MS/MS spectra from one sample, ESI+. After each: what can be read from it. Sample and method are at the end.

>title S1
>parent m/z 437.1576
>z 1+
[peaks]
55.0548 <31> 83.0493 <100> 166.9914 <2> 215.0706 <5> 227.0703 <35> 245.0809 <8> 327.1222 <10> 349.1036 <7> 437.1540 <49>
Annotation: C23H26NaO7+; most likely C23H26O7 as [M+Na]+. No structure assigned. RT = 800 s.
Candidates for C23H26O7 [M+Na]+, with the chance of each: CC(C)=CC(=O)OC1C(OC(=O)C(C)C)c2c(ccc3ccc(=O)oc23)OC1(C)C, p=0.44 | CC=C(C)C(=O)OC1C(OC(=O)C(C)C)c2c(ccc3ccc(=O)oc23)OC1(C)C, p=0.06 | something else, p=0.50
Peak formulas, by exact mass: 55.0548: C4H7+ | 83.0493: C5H7O+ | 215.0706: C13H11O3+ | 227.0703: C14H11O3+ | 245.0809: C14H13O4+ (loss of C9H13NaO3) | 327.1222: C19H19O5+ (loss of C4H7NaO2) | 349.1036: C19H18NaO5+ (loss of C4H8O2) | 437.1540: C23H26NaO7+ (precursor)

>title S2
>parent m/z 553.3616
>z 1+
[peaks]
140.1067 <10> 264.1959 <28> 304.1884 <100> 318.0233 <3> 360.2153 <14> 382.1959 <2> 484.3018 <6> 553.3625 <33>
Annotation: Small ions: 140.1067 C8H14NO+. Candidate ion formulas, none certain: C26H54N2O8P+ 0.30. RT = 803 s

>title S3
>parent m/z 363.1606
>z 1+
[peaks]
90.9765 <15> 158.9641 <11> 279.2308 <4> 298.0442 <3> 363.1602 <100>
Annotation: Tentative composition C23H23O4+. This scan alone may not settle the call. RT = 806 s

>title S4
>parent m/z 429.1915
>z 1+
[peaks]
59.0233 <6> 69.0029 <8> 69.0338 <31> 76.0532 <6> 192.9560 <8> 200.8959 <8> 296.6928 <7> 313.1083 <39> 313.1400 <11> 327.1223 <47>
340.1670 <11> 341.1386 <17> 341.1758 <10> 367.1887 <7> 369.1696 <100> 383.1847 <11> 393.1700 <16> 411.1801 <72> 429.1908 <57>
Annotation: Neutral losses: H2O to 411.1801, 2 H2O to 393.1700, C2H4O2 to 369.1696. Small ions: 69.0338 C4H5O+. RT = 811 s

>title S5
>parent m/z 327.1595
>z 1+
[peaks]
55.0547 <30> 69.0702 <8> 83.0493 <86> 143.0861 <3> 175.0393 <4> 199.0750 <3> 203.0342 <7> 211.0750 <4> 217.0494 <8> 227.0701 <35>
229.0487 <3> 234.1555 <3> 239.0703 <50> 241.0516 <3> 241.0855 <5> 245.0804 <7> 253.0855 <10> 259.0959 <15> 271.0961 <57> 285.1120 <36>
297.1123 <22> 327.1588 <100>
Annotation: [M+H]+ of C20H22O4; a weak lead is Dentatin, C=CC(C)(C)c1c2c(c(OC)c3ccc(=O)oc13)C=CC(C)(C)O2 or something close to it. Class: Coumarins and derivatives. RT = 824 s.
Candidates for C20H22O4 [M+H]+, with the chance of each: Dentatin, C=CC(C)(C)c1c2c(c(OC)c3ccc(=O)oc13)C=CC(C)(C)O2, p=0.41 | C=CC(C)(C)c1c(OC)c2c(c3ccc(=O)oc13)OC(C)(C)C=C2, p=0.23 | something else, p=0.36
Peak formulas, by exact mass: 55.0547: C4H7+ | 69.0702: C5H9+ | 83.0493: C5H7O+ | 175.0393: C10H7O3+ (loss of C10H16O) | 203.0342: C11H7O4+ (loss of C9H16) | 211.0750: C14H11O2+ (loss of C6H12O2) | 217.0494: C12H9O4+ (loss of C8H14) | 227.0701: C14H11O3+ (loss of C6H12O) | 239.0703: C15H11O3+ (loss of C5H12O) | 241.0855: C15H13O3+ (loss of C5H10O) | 245.0804: C14H13O4+ (loss of C6H10) | 253.0855: C16H13O3+ (loss of C4H10O) | 259.0959: C15H15O4+ (loss of C5H8) | 271.0961: C16H15O4+ (loss of C4H8) | 285.1120: C17H17O4+ (loss of C3H6) | 297.1123: C18H17O4+ (loss of C2H6) | 327.1588: C20H23O4+ (precursor)

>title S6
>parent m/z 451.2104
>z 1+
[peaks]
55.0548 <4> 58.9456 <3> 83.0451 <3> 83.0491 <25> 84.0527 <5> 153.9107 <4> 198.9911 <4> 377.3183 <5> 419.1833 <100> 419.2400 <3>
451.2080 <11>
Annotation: C25H32NaO6+; most likely C25H32O6 as [M+Na]+. No structure assigned. Another ion of the same compound would help confirm this. RT = 825 s.
Peak formulas, by exact mass: 55.0548: C4H7+ | 83.0491: C5H7O+ | 419.1833: C24H28NaO5+ (loss of CH4O) | 451.2080: C25H32NaO6+ (precursor)

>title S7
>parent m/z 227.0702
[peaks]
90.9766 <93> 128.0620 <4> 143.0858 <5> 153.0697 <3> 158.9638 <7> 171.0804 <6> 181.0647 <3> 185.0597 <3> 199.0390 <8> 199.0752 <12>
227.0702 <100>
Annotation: Composition C14H11O3+; not identified further. Possibly formed in the source. RT = 827 s

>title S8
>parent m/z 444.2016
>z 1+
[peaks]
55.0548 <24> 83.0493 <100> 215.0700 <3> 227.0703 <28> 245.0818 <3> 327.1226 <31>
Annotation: [M+NH4]+ of C24H26O7; a weak lead is Calipteryxin, CC=C(C)C(=O)OC1C(OC(=O)C=C(C)C)c2c(ccc3ccc(=O)oc23)OC1(C)C or something close to it. Class: Coumarins and derivatives. RT = 829 s.
Candidates for C24H26O7 [M+NH4]+, with the chance of each: CC=C(C)C(=O)OC1c2c(ccc3ccc(=O)oc23)OC(C)(C)C1OC(=O)C(C)=CC, p=0.25 | CC(C)=CC(=O)OC1c2c(ccc3ccc(=O)oc23)OC(C)(C)C1OC(=O)C=C(C)C, p=0.07 | CC=C(C)C(=O)OC1c2c(ccc3ccc(=O)oc23)OC(C)(C)C1OC(=O)C=C(C)C, p=0.06 | Calipteryxin, CC=C(C)C(=O)OC1C(OC(=O)C=C(C)C)c2c(ccc3ccc(=O)oc23)OC1(C)C, p=0.05 | Decursidin, CC(C)=CC(=O)OC1c2cc3ccc(=O)oc3cc2OC(C)(C)C1OC(=O)C=C(C)C, p=0.03 | something else, p=0.54
Peak formulas, by exact mass: 55.0548: C4H7+ | 83.0493: C5H7O+ | 227.0703: C14H11O3+ | 327.1226: C19H19O5+ (loss of C5H11NO2)

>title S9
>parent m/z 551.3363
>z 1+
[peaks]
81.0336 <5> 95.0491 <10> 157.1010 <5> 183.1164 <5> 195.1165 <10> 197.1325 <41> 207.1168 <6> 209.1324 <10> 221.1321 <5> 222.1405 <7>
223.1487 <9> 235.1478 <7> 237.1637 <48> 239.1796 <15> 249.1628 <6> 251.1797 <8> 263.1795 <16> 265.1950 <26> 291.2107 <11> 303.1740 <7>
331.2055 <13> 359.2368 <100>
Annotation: Tentative composition C34H47O6+. RT = 831 s.
Peak formulas, by exact mass: 81.0336: C5H5O+ | 95.0491: C6H7O+ | 157.1010: C12H13+ | 183.1164: C14H15+ | 195.1165: C15H15+ | 197.1325: C15H17+ | 207.1168: C16H15+ | 209.1324: C16H17+ | 221.1321: C17H17+ | 223.1487: C17H19+ | 235.1478: C18H19+ | 237.1637: C18H21+ | 239.1796: C18H23+ | 249.1628: C19H21+ | 251.1797: C19H23+ | 263.1795: C20H23+ | 265.1950: C20H25+ | 291.2107: C22H27+ | 303.1740: C22H23O+ | 331.2055: C24H27O+ | 359.2368: C26H31O+ (loss of C8H16O5)

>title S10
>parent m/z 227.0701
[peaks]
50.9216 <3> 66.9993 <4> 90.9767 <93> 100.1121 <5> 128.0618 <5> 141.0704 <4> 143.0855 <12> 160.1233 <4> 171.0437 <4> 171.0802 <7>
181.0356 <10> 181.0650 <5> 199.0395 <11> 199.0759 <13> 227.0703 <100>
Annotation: Composition C14H11O3+; not identified further. RT = 867 s

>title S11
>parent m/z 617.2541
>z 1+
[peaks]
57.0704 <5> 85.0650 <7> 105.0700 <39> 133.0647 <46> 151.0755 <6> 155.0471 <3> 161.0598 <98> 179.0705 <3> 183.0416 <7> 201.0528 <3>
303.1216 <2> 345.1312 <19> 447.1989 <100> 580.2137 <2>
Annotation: Small ions: 151.0755 C9H11O2+, 105.0700 C8H9+, 85.0650 C5H9O+. RT = 868 s

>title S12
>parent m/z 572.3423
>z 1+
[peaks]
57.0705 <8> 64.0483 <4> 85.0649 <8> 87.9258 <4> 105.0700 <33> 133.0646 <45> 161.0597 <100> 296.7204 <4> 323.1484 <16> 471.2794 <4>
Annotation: Small ions: 105.0700 C8H9+, 85.0649 C5H9O+. RT = 870 s

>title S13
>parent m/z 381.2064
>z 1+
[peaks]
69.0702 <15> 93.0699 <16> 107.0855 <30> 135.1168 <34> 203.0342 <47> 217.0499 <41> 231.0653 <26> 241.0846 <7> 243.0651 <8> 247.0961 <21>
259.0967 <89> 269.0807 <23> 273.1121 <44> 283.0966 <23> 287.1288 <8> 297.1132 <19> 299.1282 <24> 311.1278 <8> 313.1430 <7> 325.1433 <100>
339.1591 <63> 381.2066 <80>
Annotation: C24H29O4+; most likely C24H28O4 as [M+H]+. No structure assigned. RT = 911 s.
Candidates for C24H28O4 [M+H]+, with the chance of each: Kinocoumarin, C=CC(C)(C)C1=Cc2c(c(C(C)(C)C=C)c3oc(=O)ccc3c2O)OC1(C)C, p=0.08 | Clausarin, C=CC(C)(C)c1cc2c(O)c3c(c(C(C)(C)C=C)c2oc1=O)OC(C)(C)C=C3, p=0.06 | something else, p=0.86
Peak formulas, by exact mass: 69.0702: C5H9+ | 93.0699: C7H9+ | 107.0855: C8H11+ | 135.1168: C10H15+ | 203.0342: C11H7O4+ (loss of C13H22) | 217.0499: C12H9O4+ (loss of C12H20) | 231.0653: C13H11O4+ (loss of C11H18) | 243.0651: C14H11O4+ (loss of C10H18) | 247.0961: C14H15O4+ (loss of C10H14) | 259.0967: C15H15O4+ (loss of C9H14) | 269.0807: C16H13O4+ (loss of C8H16) | 273.1121: C16H17O4+ (loss of C8H12) | 283.0966: C17H15O4+ (loss of C7H14) | 299.1282: C18H19O4+ (loss of C6H10) | 311.1278: C19H19O4+ (loss of C5H10) | 313.1430: C19H21O4+ (loss of C5H8) | 325.1433: C20H21O4+ (loss of C4H8) | 339.1591: C21H23O4+ (loss of C3H6) | 381.2066: C24H29O4+ (precursor)

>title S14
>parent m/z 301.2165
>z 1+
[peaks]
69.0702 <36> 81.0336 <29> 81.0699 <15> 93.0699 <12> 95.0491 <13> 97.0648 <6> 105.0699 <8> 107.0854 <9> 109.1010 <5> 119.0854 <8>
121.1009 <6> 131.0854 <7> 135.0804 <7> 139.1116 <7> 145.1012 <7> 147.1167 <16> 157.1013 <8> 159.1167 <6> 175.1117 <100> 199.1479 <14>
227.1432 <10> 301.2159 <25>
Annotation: [M+H]+ of C20H28O2, probably 13-(furan-3-yl)-2,6,10-trimethyltrideca-2,6,10-trien-5-one, CC(C)=CCC(=O)C(C)=CCCC(C)=CCCc1ccoc1. Class: Prenol lipids. RT = 950 s.
Candidates for C20H28O2 [M+H]+, with the chance of each: 13-(furan-3-yl)-2,6,10-trimethyltrideca-2,6,10-trien-5-one, CC(C)=CCC(=O)C(C)=CCCC(C)=CCCc1ccoc1, p=0.77 | something else, p=0.23
Peak formulas, by exact mass: 69.0702: C5H9+ (piece *CC=C(C)C) | 81.0336: C5H5O+ (piece *Cc1ccoc1) | 81.0699: C6H9+ | 93.0699: C7H9+ | 95.0491: C6H7O+ | 97.0648: C6H9O+ | 105.0699: C8H9+ (loss of C12H20O2) | 107.0854: C8H11+ (loss of C12H18O2) | 109.1010: C8H13+ (loss of C12H16O2) | 119.0854: C9H11+ (loss of C11H18O2) | 121.1009: C9H13+ (loss of C11H16O2) | 131.0854: C10H11+ (loss of C10H18O2) | 135.0804: C9H11O+ (loss of C11H18O) | 139.1116: C9H15O+ (loss of C11H14O) | 145.1012: C11H13+ (loss of C9H16O2) | 147.1167: C11H15+ (loss of C9H14O2) | 157.1013: C12H13+ (loss of C8H16O2) | 159.1167: C12H15+ (loss of C8H14O2) | 175.1117: C12H15O+ (loss of C8H14O) | 199.1479: C15H19+ (loss of C5H10O2) | 227.1432: C16H19O+ (loss of C4H10O) | 301.2159: C20H29O2+ (precursor)

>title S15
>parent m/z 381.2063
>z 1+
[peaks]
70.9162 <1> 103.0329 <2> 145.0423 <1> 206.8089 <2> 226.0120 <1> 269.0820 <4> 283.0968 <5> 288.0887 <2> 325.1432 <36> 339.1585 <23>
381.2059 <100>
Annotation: C24H29O4+; most likely C24H28O4 as [M+H]+. No structure assigned. RT = 1023 s.
Peak formulas, by exact mass: 283.0968: C17H15O4+ (loss of C7H14) | 325.1432: C20H21O4+ (loss of C4H8) | 339.1585: C21H23O4+ (loss of C3H6) | 381.2059: C24H29O4+ (precursor)

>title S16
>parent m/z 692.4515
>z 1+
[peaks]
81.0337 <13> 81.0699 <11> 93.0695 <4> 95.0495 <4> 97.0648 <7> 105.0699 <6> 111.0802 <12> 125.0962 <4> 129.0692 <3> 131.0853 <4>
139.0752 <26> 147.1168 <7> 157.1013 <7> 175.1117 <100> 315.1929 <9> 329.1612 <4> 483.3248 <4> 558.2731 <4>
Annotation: Candidate ion formulas, none certain: C42H62NO7+ 0.58. The first would be C42H61NO7 as [M+H]+. If C42H62NO7+: fragment formulas: 175.1117 C12H15O+, 157.1013 C12H13+, 147.1168 C11H15+, 139.0752 C8H11O2+, 125.0962 C8H13O+, 111.0802 C7H11O+, 105.0699 C8H9+, 97.0648 C6H9O+, 95.0495 C6H7O+, 81.0699 C6H9+, 81.0337 C5H5O+. RT = 1068 s

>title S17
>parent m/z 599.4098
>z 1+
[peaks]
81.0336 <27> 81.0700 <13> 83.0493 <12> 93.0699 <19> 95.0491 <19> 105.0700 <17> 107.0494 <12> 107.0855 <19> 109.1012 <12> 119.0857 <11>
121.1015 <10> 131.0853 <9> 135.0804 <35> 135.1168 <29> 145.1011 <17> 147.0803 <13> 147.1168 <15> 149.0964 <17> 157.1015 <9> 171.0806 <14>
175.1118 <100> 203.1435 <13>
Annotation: Candidate ion formulas, none certain: C40H55O4+ 0.84. The first would be C40H54O4 as [M+H]+. If C40H55O4+: fragment formulas: 203.1435 C14H19O+, 175.1118 C12H15O+, 171.0806 C12H11O+, 157.1015 C12H13+, 149.0964 C10H13O+, 147.1168 C11H15+, 147.0803 C10H11O+, 145.1011 C11H13+, 135.1168 C10H15+, 135.0804 C9H11O+, 131.0853 C10H11+, 121.1015 C9H13+, 119.0857 C9H11+, 109.1012 C8H13+, 107.0855 C8H11+, 107.0494 C7H7O+, 105.0700 C8H9+, 95.0491 C6H7O+, 93.0699 C7H9+, 83.0493 C5H7O+, 81.0700 C6H9+, 81.0336 C5H5O+. RT = 1085 s

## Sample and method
Mass spectrometer: Q Exactive
Preparation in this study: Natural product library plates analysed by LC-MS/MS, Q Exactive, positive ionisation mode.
Method: Q Exactive, positive mode
Material: natural product library plate
Dataset: NIH NPAC ACONN Natural Products - Q-Exactive - Positive
MassIVE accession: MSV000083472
